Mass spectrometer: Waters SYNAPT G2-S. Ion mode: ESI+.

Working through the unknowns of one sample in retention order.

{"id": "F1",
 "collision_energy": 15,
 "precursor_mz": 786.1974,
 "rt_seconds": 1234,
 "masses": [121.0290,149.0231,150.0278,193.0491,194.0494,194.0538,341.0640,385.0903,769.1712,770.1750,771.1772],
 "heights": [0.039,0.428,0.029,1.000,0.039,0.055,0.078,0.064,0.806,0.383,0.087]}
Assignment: [M+NH4]+ of C40H32O16; best candidate, uncertain: O=C1OCCOC(=O)c2ccc(cc2)C(=O)OCCOC(=O)c2ccc(cc2)C(=O)OCCOC(=O)c2ccc(cc2)C(=O)OCCOC(=O)c2ccc1cc2.
Possible structures for C40H32O16 [M+NH4]+ (probability): 0.53 O=C1OCCOC(=O)c2ccc(cc2)C(=O)OCCOC(=O)c2ccc(cc2)C(=O)OCCOC(=O)c2ccc(cc2)C(=O)OCCOC(=O)c2ccc1cc2 | 0.47 not listed

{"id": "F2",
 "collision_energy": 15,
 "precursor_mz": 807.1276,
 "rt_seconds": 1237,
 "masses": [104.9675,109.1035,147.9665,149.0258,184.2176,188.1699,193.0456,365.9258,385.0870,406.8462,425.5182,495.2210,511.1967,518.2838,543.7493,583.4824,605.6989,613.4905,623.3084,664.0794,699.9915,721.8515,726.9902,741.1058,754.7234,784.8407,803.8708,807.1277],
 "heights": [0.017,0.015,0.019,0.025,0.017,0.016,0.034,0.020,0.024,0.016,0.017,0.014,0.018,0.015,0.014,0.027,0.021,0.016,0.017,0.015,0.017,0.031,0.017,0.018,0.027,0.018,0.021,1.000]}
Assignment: Tentative composition C40H32KO16+. This ion alone may not settle the call.

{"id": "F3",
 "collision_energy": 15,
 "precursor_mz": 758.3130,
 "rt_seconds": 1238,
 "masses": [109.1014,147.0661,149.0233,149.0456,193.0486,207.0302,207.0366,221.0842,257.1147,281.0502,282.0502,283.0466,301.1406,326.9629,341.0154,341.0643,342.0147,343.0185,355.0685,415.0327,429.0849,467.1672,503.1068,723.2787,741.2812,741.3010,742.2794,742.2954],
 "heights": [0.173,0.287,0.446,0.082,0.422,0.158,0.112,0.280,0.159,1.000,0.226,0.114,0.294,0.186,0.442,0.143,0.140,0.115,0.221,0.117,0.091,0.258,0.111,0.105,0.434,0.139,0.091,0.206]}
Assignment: Neutral losses: H2O + NH3 to 723.2787. Small ions: 149.0456 C6H5N4O+, 109.1014 C8H13+. No formula scored well. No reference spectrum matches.

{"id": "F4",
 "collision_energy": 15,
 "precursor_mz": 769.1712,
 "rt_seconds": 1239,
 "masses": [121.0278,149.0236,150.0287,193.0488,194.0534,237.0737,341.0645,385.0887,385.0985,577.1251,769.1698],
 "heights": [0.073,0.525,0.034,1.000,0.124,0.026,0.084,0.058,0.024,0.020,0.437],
 "assignment": ["C7H5O2+","","","","","","C18H13O7+","","","","precursor"]}
Assignment: [M+H]+ of C40H32O16; best candidate, uncertain: O=C1OCCOC(=O)c2ccc(cc2)C(=O)OCCOC(=O)c2ccc(cc2)C(=O)OCCOC(=O)c2ccc(cc2)C(=O)OCCOC(=O)c2ccc1cc2.
Possible structures for C40H32O16 [M+H]+ (probability): 0.54 O=C1OCCOC(=O)c2ccc(cc2)C(=O)OCCOC(=O)c2ccc(cc2)C(=O)OCCOC(=O)c2ccc(cc2)C(=O)OCCOC(=O)c2ccc1cc2 | 0.46 not listed

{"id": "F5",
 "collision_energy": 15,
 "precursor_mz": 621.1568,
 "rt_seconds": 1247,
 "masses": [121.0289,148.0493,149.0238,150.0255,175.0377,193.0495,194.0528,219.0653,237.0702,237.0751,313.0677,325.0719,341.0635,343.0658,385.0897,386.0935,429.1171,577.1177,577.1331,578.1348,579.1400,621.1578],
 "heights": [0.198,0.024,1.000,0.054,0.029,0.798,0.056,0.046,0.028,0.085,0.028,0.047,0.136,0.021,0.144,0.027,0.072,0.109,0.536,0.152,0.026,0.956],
 "assignment": ["C7H5O2+","","","","","","","C12H11O4+","","C12H13O5+","","C18H13O6+","","","","","C22H21O9+","","C30H25O12+","","","precursor"]}
Assignment: [M+H]+ of C32H28O13; best candidate, uncertain: O=C1OCCOCCOC(=O)c2ccc(cc2)C(=O)OCCOC(=O)c2ccc(cc2)C(=O)OCCOC(=O)c2ccc1cc2.
Possible structures for C32H28O13 [M+H]+ (probability): 0.56 O=C1OCCOCCOC(=O)c2ccc(cc2)C(=O)OCCOC(=O)c2ccc(cc2)C(=O)OCCOC(=O)c2ccc1cc2 | 0.44 not listed

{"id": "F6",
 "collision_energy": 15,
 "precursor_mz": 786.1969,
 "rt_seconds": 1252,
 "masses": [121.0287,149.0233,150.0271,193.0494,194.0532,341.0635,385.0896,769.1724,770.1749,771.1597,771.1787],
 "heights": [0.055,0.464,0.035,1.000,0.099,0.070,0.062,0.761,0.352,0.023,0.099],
 "assignment": ["C7H5O2+","","","","","","","","","",""]}
Assignment: [M+NH4]+ of C40H32O16; best candidate, uncertain: O=C1OCCOC(=O)c2ccc(cc2)C(=O)OCCOC(=O)c2ccc(cc2)C(=O)OCCOC(=O)c2ccc(cc2)C(=O)OCCOC(=O)c2ccc1cc2.
Possible structures for C40H32O16 [M+NH4]+ (probability): 0.53 O=C1OCCOC(=O)c2ccc(cc2)C(=O)OCCOC(=O)c2ccc(cc2)C(=O)OCCOC(=O)c2ccc(cc2)C(=O)OCCOC(=O)c2ccc1cc2 | 0.47 not listed

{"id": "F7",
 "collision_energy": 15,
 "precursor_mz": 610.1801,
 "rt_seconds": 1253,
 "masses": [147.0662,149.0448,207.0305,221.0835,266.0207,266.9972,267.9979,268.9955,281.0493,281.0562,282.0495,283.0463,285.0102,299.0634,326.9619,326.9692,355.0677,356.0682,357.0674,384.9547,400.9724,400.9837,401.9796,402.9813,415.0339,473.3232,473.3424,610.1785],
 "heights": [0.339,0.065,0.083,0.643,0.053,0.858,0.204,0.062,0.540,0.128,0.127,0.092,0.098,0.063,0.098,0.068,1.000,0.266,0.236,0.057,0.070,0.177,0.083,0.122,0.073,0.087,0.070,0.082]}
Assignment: Small ions: 149.0448 C5H9O5+, 147.0662 C7H7N4+. No formula scored well. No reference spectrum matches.

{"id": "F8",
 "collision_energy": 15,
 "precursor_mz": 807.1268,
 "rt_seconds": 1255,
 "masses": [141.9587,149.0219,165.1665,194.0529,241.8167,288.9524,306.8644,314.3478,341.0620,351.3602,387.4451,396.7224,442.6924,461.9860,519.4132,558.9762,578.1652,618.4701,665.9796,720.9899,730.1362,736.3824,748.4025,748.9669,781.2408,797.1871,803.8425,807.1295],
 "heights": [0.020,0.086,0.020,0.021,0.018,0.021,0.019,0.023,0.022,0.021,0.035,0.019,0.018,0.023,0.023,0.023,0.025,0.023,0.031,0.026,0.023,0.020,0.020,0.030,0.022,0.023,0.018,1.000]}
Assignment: Tentative composition C40H32KO16+. This ion alone may not settle the call.

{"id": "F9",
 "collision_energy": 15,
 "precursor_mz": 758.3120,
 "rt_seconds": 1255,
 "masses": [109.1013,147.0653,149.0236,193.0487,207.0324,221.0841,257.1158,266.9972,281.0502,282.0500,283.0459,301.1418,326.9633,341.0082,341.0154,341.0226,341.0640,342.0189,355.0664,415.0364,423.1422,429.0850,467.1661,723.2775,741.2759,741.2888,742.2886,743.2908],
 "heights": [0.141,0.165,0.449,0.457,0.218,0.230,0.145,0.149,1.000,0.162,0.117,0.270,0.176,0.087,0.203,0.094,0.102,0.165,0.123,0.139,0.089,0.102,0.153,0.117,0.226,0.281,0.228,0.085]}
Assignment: Neutral losses: NH3 to 741.2888, H2O + NH3 to 723.2775. Small ions: 147.0653 C6H11O4+, 109.1013 C8H13+. No formula scored well. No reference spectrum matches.

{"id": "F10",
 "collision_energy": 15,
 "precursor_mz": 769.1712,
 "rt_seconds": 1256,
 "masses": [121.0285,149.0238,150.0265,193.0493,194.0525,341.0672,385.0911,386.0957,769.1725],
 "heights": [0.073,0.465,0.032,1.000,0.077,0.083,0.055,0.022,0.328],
 "assignment": ["C7H5O2+","","","","","","C20H17O8+","","precursor"]}
Assignment: [M+H]+ of C40H32O16; best candidate, uncertain: O=C1OCCOC(=O)c2ccc(cc2)C(=O)OCCOC(=O)c2ccc(cc2)C(=O)OCCOC(=O)c2ccc(cc2)C(=O)OCCOC(=O)c2ccc1cc2.
Possible structures for C40H32O16 [M+H]+ (probability): 0.54 O=C1OCCOC(=O)c2ccc(cc2)C(=O)OCCOC(=O)c2ccc(cc2)C(=O)OCCOC(=O)c2ccc(cc2)C(=O)OCCOC(=O)c2ccc1cc2 | 0.46 not listed

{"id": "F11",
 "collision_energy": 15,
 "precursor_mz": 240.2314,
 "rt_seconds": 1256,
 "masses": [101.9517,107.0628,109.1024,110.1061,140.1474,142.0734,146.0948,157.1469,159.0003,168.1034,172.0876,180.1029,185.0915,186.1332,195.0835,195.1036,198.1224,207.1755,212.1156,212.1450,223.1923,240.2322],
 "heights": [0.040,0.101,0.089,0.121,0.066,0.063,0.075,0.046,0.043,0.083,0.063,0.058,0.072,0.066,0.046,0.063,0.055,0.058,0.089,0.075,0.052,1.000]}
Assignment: Tentative composition C15H30NO+. This scan alone may not settle the call.

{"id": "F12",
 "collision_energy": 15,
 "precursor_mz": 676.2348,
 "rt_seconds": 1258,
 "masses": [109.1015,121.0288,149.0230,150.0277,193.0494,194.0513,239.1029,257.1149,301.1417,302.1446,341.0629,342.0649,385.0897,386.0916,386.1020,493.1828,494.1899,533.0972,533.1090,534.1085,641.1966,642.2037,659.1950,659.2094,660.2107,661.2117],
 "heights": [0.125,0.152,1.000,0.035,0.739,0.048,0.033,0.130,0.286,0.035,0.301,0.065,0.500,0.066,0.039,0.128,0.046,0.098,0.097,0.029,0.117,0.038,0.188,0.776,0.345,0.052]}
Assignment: Small ions: 109.1015 C8H13+. Tentative formulas, best first: C28H42N3O14S+ (83% of fragment height). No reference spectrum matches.

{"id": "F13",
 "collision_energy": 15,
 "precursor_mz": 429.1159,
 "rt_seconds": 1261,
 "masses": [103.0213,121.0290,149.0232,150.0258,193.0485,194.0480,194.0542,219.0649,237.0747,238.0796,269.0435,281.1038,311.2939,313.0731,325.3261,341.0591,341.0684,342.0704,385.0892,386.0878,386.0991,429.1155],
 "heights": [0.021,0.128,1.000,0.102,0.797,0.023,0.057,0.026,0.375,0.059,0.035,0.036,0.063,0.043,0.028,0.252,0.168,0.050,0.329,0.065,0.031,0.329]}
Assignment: No formula scored well. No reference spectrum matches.

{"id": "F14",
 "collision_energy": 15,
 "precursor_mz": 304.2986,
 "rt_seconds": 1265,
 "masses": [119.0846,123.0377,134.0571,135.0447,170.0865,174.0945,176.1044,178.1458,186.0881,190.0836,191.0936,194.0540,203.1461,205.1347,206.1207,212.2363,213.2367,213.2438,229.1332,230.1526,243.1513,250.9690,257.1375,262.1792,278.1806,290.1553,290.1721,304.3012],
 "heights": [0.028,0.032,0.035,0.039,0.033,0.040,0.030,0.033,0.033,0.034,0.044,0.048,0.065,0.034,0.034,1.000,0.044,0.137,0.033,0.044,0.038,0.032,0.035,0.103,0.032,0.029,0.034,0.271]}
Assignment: Composition C21H38N+; not identified further.

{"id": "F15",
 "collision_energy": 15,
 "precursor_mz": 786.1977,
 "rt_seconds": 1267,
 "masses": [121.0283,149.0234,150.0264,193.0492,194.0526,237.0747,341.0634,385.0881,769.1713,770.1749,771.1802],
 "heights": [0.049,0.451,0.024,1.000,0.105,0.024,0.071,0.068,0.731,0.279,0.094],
 "assignment": ["C7H5O2+","","","","","","","","","",""]}
Assignment: [M+NH4]+ of C40H32O16; best candidate, uncertain: O=C1OCCOC(=O)c2ccc(cc2)C(=O)OCCOC(=O)c2ccc(cc2)C(=O)OCCOC(=O)c2ccc(cc2)C(=O)OCCOC(=O)c2ccc1cc2.
Possible structures for C40H32O16 [M+NH4]+ (probability): 0.53 O=C1OCCOC(=O)c2ccc(cc2)C(=O)OCCOC(=O)c2ccc(cc2)C(=O)OCCOC(=O)c2ccc(cc2)C(=O)OCCOC(=O)c2ccc1cc2 | 0.47 not listed

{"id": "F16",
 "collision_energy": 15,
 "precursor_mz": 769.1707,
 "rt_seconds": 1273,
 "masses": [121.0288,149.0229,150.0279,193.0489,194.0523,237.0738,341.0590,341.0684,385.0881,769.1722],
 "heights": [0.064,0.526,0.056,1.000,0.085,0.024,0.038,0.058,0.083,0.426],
 "assignment": ["C7H5O2+","","","","","","","","","precursor"]}
Assignment: [M+H]+ of C40H32O16; best candidate, uncertain: O=C1OCCOC(=O)c2ccc(cc2)C(=O)OCCOC(=O)c2ccc(cc2)C(=O)OCCOC(=O)c2ccc(cc2)C(=O)OCCOC(=O)c2ccc1cc2.
Possible structures for C40H32O16 [M+H]+ (probability): 0.54 O=C1OCCOC(=O)c2ccc(cc2)C(=O)OCCOC(=O)c2ccc(cc2)C(=O)OCCOC(=O)c2ccc(cc2)C(=O)OCCOC(=O)c2ccc1cc2 | 0.46 not listed

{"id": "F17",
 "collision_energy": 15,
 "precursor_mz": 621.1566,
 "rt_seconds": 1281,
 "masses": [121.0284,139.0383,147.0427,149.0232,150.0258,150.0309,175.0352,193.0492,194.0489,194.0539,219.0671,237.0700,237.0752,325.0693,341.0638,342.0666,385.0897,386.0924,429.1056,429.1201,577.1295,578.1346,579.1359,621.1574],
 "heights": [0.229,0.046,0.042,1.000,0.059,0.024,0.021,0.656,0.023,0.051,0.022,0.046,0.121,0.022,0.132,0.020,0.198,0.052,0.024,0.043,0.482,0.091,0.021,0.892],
 "assignment": ["C7H5O2+","C7H7O3+","","","","","","","","","","","C12H13O5+","","","","","","","","","","","precursor"]}
Assignment: [M+H]+ of C32H28O13; best candidate, uncertain: O=C1OCCOCCOC(=O)c2ccc(cc2)C(=O)OCCOC(=O)c2ccc(cc2)C(=O)OCCOC(=O)c2ccc1cc2.
Possible structures for C32H28O13 [M+H]+ (probability): 0.56 O=C1OCCOCCOC(=O)c2ccc(cc2)C(=O)OCCOC(=O)c2ccc(cc2)C(=O)OCCOC(=O)c2ccc1cc2 | 0.44 not listed

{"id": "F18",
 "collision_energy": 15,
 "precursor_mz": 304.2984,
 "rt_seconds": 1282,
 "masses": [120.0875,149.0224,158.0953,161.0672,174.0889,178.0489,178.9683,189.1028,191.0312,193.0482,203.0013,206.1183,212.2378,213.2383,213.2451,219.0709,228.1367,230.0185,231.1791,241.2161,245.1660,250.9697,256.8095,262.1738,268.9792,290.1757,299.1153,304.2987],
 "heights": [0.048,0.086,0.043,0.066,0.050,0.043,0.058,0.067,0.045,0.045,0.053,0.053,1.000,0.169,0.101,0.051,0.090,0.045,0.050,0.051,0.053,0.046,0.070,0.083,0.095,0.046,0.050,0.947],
 "assignment": ["","","","","","","","","","","","","C14H30N+","","","","","","","","","","","","","","","precursor"]}
Assignment: [M]+ of C21H38N; a weak lead is Benzododecinium, CCCCCCCCCCCC[N+](C)(C)Cc1ccccc1 or something close to it. Class: Benzene and substituted derivatives.
Possible structures for C21H38N [M]+ (probability): 0.58 Benzododecinium, CCCCCCCCCCCC[N+](C)(C)Cc1ccccc1 | 0.42 not listed

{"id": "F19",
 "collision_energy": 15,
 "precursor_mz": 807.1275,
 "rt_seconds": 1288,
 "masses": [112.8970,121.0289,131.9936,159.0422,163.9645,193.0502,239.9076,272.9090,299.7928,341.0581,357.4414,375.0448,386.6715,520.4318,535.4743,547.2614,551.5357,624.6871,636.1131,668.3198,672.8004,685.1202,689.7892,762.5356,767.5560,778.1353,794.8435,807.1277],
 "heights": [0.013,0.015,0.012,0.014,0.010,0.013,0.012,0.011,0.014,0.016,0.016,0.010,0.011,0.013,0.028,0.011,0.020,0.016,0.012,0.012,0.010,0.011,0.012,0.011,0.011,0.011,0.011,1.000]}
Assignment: Tentative composition C40H32KO16+. This ion alone may not settle the call.
